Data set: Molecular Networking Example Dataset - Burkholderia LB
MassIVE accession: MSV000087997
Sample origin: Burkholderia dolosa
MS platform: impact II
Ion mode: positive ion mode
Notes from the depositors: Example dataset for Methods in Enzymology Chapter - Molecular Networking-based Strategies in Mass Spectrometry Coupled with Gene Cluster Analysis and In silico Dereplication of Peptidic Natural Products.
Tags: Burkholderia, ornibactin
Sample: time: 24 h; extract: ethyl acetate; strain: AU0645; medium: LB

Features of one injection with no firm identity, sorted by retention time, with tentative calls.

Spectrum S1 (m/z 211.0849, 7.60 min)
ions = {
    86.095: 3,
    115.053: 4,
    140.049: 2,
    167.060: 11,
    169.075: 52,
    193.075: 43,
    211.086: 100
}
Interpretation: Fragment formulas: 193.075 C13H9N2+, 169.075 C11H9N2+, 167.060 C11H7N2+. Likely 1-acetyl beta carboline, CC(=O)c1nccc2c1[nH]c1ccccc12 (C13H10N2O, [M+H]+). (p = 0.74).
Possible structures for C13H10N2O [M+H]+ (probability): 1-acetyl beta carboline, CC(=O)c1nccc2c1[nH]c1ccccc12: 74%; 1-(3H-benzo[e]benzimidazol-2-yl)ethanone, CC(=O)c1nc2c(ccc3ccccc32)[nH]1: 5%; not listed: 21%

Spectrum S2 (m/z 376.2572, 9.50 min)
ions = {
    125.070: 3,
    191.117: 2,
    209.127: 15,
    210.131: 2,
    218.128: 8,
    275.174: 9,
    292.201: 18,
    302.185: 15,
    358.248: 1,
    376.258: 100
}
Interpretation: Assigned ions: 292.201 C16H26N3O2+, 209.127 C11H17N2O2+. Tentatively CC(C)(C)C(=O)Nc1cc(NC(=O)C(C)(C)C)cc(NC(=O)C(C)(C)C)c1 (C21H33N3O3, [M+H]+). Likely class: Benzene and substituted derivatives. (p = 0.69).
Possible structures for C21H33N3O3 [M+H]+ (probability): CC(C)(C)C(=O)Nc1cc(NC(=O)C(C)(C)C)cc(NC(=O)C(C)(C)C)c1: 69%; not listed: 31%

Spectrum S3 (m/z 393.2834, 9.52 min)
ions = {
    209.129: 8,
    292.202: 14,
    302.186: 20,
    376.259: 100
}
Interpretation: Assigned ions: 376.259 C21H34N3O3+, 292.202 C16H26N3O2+, 209.129 C11H17N2O2+. Tentatively CC(C)(C)C(=O)Nc1cc(NC(=O)C(C)(C)C)cc(NC(=O)C(C)(C)C)c1 (C21H33N3O3, [M+NH4]+). (p = 0.60).
Possible structures for C21H33N3O3 [M+NH4]+ (probability): CC(C)(C)C(=O)Nc1cc(NC(=O)C(C)(C)C)cc(NC(=O)C(C)(C)C)c1: 60%; not listed: 40%

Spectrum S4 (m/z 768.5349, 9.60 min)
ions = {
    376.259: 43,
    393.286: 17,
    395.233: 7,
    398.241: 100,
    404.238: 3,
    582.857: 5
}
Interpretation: Tentatively CC(C)(C)C(=O)Nc1cc(NC(=O)C(C)(C)C)cc(NC(=O)C(C)(C)C)c1 (C21H33N3O3, [2M+NH4]+). Likely class: Benzene and substituted derivatives. This ion alone may not settle the call. (p = 0.53)

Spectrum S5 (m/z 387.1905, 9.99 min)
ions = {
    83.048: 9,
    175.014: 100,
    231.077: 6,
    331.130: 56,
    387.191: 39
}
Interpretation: Best ion formula, uncertain: C21H27N2O5+. A better scan would help confirm this. (p = 0.74)

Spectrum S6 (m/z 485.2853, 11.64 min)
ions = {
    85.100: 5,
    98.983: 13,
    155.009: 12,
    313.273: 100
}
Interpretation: Fragments: 313.273 C19H37O3+, 155.009 C3H8O5P+, 98.983 H4O4P+, 85.100 C6H13+. Tentatively the lipid LPG 16:0 (C22H45O9P, [M+H]+). (p = 0.69)

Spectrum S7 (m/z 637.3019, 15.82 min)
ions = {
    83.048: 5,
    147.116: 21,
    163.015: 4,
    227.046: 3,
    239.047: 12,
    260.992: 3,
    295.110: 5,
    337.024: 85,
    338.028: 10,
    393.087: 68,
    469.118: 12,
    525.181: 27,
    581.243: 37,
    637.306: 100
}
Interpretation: Tentatively CC(C)(C)c1ccc(OP2(=O)OCC3(CO2)COP(=O)(Oc2ccc(C(C)(C)C)cc2C(C)(C)C)OC3)c(C(C)(C)C)c1 (C33H50O8P2, [M+H]+). A better scan would help confirm this. (p = 0.60).
Possible structures for C33H50O8P2 [M+H]+ (probability): CC(C)(C)c1ccc(OP2(=O)OCC3(CO2)COP(=O)(Oc2ccc(C(C)(C)C)cc2C(C)(C)C)OC3)c(C(C)(C)C)c1: 60%; not listed: 40%

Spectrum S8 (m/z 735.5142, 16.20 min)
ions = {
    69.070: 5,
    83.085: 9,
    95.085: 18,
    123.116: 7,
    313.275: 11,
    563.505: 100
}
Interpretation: Main product ions: 563.505 C36H67O4+, 313.275 C19H37O3+, 95.085 C7H11+, 83.085 C6H11+. Likely formula C39H75O10P ([M+H]+, ion C39H76O10P+). (p = 0.74)

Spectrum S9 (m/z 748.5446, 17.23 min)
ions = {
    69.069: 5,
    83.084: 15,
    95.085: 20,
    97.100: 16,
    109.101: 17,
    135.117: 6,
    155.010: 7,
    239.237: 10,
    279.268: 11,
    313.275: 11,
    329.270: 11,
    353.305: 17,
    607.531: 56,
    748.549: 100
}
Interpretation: Assigned ions: 607.531 C38H71O5+, 353.305 C22H41O3+, 109.101 C8H13+, 95.085 C7H11+. Best ion formula, uncertain: C40H79NO9P+. (p = 0.52)

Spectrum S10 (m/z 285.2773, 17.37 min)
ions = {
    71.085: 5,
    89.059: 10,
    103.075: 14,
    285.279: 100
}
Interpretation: Fragment formulas: 103.075 C5H11O2+, 71.085 C5H11+. [M+H]+ of C18H36O2; a weak lead is ethyl hexadecanoate, CCCCCCCCCCCCCCCC(=O)OCC or something close to it. Likely class: Fatty Acyls. (p = 0.57).
Possible structures for C18H36O2 [M+H]+ (probability): stearic acid, CCCCCCCCCCCCCCCCCC(=O)O: 30%; ethyl hexadecanoate, CCCCCCCCCCCCCCCC(=O)OCC: 8%; tridecyl pentanoate, CCCCCCCCCCCCCOC(=O)CCCC: 8%; 11-methyldodecyl pentanoate, CCCCC(=O)OCCCCCCCCCCC(C)C: 6%; tridecyl 3-methylbutanoate, CCCCCCCCCCCCCOC(=O)CC(C)C: 4%; not listed: 44%

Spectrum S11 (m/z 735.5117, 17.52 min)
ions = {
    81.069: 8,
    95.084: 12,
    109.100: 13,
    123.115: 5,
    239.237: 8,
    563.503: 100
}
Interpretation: Fragment formulas: 563.503 C36H67O4+, 109.100 C8H13+. Best ion formula, uncertain: C39H76O10P+. (p = 0.69)

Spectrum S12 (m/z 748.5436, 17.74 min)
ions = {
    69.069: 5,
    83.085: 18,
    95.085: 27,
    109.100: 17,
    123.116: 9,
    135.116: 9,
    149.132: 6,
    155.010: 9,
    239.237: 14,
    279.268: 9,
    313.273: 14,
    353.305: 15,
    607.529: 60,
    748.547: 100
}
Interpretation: Assigned ions: 607.529 C38H71O5+, 95.085 C7H11+. Best ion formula, uncertain: C40H79NO9P+. (p = 0.52)

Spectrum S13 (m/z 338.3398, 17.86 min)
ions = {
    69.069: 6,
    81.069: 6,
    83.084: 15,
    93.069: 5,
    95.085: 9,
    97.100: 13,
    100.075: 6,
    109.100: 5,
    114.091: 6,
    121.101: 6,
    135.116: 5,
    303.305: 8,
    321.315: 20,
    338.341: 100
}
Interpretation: Assigned ions: 321.315 C22H41O+, 97.100 C7H13+, 95.085 C7H11+, 83.084 C6H11+. Likely formula C22H43NO ([M+H]+, ion C22H44NO+). Likely class: Fatty Acyls. (p = 0.95)

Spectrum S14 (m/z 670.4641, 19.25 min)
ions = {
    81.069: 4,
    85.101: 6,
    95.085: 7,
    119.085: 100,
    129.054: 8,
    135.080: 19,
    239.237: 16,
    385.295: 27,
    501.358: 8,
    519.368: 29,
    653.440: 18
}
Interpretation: Assigned ions: 653.440 C40H61O7+, 519.368 C31H51O6+, 385.295 C22H41O5+, 239.237 C16H31O+, 135.080 C9H11O+, 119.085 C9H11+. Best ion formula, uncertain: C40H64NO7+. (p = 0.70).
Possible structures for C40H60O7 [M+NH4]+ (probability): CCCCCCCCCCCCCCCC(=O)OCC(O)C1OC(c2ccc(C)c(C)c2)OC2COC(c3ccc(C)c(C)c3)OC21 (in silico): 11%; CCCCCCCCCCCCCCCC(=O)OC(CO)C1OC(c2ccc(C)c(C)c2)OC2COC(c3ccc(C)c(C)c3)OC21 (in silico): 3%; not listed: 86%

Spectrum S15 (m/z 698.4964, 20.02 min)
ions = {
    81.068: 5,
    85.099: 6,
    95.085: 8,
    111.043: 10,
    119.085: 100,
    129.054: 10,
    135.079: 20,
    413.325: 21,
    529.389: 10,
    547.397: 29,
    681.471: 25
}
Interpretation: Main product ions: 681.471 C42H65O7+, 547.397 C33H55O6+, 529.389 C33H53O5+, 413.325 C24H45O5+, 135.079 C9H11O+, 119.085 C9H11+. Best ion formula, uncertain: C42H68NO7+. (p = 0.64).
Possible structures for C42H64O7 [M+NH4]+ (probability): CCCCCCCCCCCCCCCCCC(=O)OCC(O)C1OC(c2ccc(C)c(C)c2)OC2COC(c3ccc(C)c(C)c3)OC21: 33%; not listed: 67%
